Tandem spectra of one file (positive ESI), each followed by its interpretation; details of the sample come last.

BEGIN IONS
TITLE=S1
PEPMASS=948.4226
120.080 13
136.075 20 C8H10NO+
159.092 24 C10H11N2+
188.071 71 C11H10NO2+
205.097 100 C11H13N2O2+
206.099 19
257.129 38 C15H17N2O2+
276.134 23 C14H18N3O3+
285.122 38
302.149 65
328.166 19
342.146 14
356.162 12
373.186 36
489.214 12
560.249 43
561.252 13
948.423 20 precursor
END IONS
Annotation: Tentative composition C49H58N9O11+. RT 372 s.

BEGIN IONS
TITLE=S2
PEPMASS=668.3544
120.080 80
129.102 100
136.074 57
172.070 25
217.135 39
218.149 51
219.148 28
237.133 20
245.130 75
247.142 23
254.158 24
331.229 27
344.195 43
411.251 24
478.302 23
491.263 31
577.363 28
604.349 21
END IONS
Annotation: Fragments with one fitting formula: 172.070 C6H10N3O3+. No formula scored well. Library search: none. RT 367 s.

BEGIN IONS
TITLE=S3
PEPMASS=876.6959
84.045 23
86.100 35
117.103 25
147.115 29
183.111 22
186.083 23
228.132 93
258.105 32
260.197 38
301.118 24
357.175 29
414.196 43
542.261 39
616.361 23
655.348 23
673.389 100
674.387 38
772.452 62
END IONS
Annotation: Fragments with one fitting formula: 117.103 C5H13N2O+, 84.045 C4H6NO+. No formula scored well. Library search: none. RT 386 s.

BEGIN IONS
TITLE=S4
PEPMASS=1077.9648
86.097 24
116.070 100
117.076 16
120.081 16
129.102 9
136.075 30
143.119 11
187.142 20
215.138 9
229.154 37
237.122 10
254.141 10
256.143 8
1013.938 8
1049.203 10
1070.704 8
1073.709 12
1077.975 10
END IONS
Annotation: Fragments with one fitting formula: 116.070 C5H10NO2+, 86.097 C5H12N+. No formula scored well. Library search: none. RT 403 s.

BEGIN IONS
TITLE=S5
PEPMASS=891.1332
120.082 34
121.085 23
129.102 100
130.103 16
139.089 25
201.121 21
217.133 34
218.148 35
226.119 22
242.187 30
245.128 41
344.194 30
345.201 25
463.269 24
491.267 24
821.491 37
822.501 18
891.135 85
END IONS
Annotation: Fragments with one fitting formula: 121.085 C5H13O3+. No formula scored well. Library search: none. RT 371 s.

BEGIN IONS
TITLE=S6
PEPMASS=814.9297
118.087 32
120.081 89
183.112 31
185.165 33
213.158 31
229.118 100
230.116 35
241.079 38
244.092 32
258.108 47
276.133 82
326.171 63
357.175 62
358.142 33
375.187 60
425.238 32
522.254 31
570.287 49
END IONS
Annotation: Fragments with one fitting formula: 118.087 C5H12NO2+. No formula scored well. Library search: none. RT 397 s.

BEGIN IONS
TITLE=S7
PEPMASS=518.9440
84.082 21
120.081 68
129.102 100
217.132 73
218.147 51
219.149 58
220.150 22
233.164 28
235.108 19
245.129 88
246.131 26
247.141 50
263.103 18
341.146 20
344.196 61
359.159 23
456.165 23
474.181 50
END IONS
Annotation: No formula scored well. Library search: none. RT 363 s.

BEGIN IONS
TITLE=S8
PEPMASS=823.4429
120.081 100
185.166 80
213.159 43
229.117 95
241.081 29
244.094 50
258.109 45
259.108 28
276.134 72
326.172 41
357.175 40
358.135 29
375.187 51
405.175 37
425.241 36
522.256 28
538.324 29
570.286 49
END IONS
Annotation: No formula scored well. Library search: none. RT 400 s.

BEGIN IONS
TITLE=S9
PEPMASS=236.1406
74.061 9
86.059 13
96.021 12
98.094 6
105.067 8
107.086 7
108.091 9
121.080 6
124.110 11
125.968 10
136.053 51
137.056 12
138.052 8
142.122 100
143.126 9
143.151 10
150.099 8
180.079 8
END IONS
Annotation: Fragments with one fitting formula: 107.086 C8H11+, 86.059 C4H8NO+, 74.061 C3H8NO+. No formula scored well. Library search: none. RT 363 s.

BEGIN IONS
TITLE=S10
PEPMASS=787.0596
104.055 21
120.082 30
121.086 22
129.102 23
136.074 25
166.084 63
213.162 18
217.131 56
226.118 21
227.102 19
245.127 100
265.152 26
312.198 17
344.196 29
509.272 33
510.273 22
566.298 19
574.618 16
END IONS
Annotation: Fragments with one fitting formula: 121.086 C5H13O3+. No formula scored well. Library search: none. RT 376 s.

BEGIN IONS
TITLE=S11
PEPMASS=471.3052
84.082 12 C5H10N+
95.087 15
102.092 100 C5H12NO+
102.115 21
103.090 17
120.078 13
123.117 67 C9H15+
128.106 16 C7H14NO+
145.044 11
147.010 12
197.167 14
222.122 15
227.098 11
233.156 15
302.197 13 C15H28NO5+
303.213 11
424.299 14
471.307 88 precursor
END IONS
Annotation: Tentative composition C24H43N2O7+. This scan alone may not settle the call. RT 392 s.

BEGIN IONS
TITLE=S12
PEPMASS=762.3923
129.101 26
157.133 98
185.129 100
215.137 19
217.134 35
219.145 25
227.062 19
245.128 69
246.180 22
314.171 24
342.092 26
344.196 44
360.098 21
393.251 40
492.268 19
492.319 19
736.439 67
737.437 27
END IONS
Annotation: No formula scored well. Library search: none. RT 366 s.

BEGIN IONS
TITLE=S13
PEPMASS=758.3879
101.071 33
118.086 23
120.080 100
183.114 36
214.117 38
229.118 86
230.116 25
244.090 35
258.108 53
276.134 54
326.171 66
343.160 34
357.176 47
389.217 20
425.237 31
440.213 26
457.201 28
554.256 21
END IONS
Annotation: Fragments with one fitting formula: 118.086 C5H12NO2+, 101.071 C4H9N2O+. No formula scored well. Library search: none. RT 393 s.

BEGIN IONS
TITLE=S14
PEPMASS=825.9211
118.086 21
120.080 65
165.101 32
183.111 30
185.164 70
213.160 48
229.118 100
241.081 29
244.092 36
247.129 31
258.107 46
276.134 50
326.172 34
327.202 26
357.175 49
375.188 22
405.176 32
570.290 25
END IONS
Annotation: Fragments with one fitting formula: 118.086 C5H12NO2+. No formula scored well. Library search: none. RT 400 s.

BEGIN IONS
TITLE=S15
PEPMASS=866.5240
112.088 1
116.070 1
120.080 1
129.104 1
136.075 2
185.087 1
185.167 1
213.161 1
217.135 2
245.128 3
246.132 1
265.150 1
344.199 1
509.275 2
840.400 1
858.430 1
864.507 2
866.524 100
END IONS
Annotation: Fragments with one fitting formula: 116.070 C5H10NO2+. No formula scored well. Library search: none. RT 366 s.

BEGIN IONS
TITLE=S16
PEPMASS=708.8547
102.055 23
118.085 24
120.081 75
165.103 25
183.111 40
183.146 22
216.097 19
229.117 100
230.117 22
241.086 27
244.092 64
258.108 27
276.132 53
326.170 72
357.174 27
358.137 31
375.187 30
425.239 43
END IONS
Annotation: Fragments with one fitting formula: 118.085 C5H12NO2+, 102.055 C4H8NO2+. No formula scored well. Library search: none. RT 388 s.

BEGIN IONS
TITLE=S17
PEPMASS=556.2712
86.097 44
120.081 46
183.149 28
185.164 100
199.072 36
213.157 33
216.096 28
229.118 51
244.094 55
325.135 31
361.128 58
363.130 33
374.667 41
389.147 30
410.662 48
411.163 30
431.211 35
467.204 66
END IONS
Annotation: Fragments with one fitting formula: 86.097 C5H12N+. No formula scored well. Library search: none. RT 399 s.

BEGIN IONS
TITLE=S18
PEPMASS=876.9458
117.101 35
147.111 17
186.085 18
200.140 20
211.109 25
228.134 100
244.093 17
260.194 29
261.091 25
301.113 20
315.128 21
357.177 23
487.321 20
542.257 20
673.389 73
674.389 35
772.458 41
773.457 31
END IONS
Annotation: Fragments with one fitting formula: 147.111 C6H15N2O2+. No formula scored well. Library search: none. RT 384 s.

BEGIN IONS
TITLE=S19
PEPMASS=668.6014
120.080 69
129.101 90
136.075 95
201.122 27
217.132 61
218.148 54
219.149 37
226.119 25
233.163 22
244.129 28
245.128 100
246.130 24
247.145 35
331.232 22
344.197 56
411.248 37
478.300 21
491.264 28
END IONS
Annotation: No formula scored well. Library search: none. RT 370 s.

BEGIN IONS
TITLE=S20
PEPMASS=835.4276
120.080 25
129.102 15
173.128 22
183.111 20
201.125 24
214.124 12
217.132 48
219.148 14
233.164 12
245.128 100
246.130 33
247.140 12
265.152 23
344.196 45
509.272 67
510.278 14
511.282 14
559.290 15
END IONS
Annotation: No formula scored well. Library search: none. RT 373 s.

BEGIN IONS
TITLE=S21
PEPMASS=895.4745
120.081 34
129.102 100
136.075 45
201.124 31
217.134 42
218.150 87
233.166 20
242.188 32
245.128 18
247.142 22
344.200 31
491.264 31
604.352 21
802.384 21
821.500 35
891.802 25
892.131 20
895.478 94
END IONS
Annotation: No formula scored well. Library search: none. RT 369 s.

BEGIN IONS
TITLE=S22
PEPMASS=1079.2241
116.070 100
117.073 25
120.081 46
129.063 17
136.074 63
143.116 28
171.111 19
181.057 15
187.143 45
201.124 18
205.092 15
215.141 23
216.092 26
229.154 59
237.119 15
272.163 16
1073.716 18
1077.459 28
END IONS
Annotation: Fragments with one fitting formula: 116.070 C5H10NO2+. No formula scored well. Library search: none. RT 405 s.

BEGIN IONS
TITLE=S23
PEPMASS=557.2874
86.096 27 C5H12N+
99.052 17
120.082 100
128.108 17 C7H14NO+
129.103 35
157.096 18 C7H13N2O2+
166.088 20
173.126 64
183.114 22
195.109 20
201.121 25
213.129 15
217.133 41 C13H17N2O+
233.171 14
282.179 24
294.173 15
329.139 19 C19H21O5+
359.125 26 C18H19N2O6+
END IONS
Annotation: Tentative composition C30H41N2O8+. This spectrum alone may not be enough to confirm it. RT 372 s.

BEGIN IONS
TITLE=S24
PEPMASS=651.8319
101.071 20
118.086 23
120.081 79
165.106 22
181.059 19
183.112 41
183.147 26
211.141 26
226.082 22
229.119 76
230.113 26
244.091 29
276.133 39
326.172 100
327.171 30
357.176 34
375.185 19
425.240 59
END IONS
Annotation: Fragments with one fitting formula: 118.086 C5H12NO2+, 101.071 C4H9N2O+. No formula scored well. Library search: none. RT 392 s.

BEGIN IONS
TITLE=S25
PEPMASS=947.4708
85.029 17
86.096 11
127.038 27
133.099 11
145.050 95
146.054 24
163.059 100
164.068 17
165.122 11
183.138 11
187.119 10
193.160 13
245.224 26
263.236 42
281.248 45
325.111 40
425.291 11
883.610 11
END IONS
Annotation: Fragments with one fitting formula: 165.122 C6H17N2O3+, 86.096 C5H12N+, 85.029 C4H5O2+. No formula scored well. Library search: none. RT 390 s.

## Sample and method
Sample origin: Solanum tuberosum
MS platform: maXis Impact
Method: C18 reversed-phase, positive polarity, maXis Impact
Strain: Purple Majesty
Treatment: Baked
Material: potato tuber
Flesh color: Purple
Study: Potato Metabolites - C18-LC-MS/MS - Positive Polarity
